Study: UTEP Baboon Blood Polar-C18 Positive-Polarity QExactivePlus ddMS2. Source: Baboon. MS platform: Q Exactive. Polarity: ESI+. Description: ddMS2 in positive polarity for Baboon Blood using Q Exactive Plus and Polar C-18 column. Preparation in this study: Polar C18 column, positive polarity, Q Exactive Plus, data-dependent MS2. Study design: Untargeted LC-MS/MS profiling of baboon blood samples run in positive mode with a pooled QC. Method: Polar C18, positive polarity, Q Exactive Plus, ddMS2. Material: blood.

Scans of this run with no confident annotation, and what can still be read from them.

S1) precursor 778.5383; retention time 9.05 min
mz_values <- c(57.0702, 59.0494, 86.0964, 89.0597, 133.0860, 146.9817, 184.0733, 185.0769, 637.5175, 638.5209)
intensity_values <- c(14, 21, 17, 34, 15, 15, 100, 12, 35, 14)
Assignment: Tentative composition C44H77NO8P+.
Fragment ions: 57.0702 C4H9+; 59.0494 C3H7O+; 86.0964 C5H12N+; 184.0733 C5H15NO4P+

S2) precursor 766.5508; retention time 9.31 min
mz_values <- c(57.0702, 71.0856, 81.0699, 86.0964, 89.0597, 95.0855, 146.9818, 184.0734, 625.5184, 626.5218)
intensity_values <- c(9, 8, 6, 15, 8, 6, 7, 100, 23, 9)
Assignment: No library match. Formula: undetermined. Small ions: 95.0855 C7H11+, 89.0597 C4H9O2+, 86.0964 C5H12N+, 81.0699 C6H9+, 71.0856 C5H11+, 57.0702 C4H9+.

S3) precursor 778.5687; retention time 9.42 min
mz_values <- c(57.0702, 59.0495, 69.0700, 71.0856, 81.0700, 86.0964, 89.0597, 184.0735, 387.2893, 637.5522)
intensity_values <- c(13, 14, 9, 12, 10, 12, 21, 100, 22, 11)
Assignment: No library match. Formula: undetermined. Neutral losses: C2H8NO4P to 637.5522. Small ions: 89.0597 C4H9O2+, 86.0964 C5H12N+, 81.0700 C6H9+, 71.0856 C5H11+, 69.0700 C5H9+, 59.0495 C3H7O+, 57.0702 C4H9+. Often a marker: 89.0597 (polyethylene glycol unit); isomers are possible.
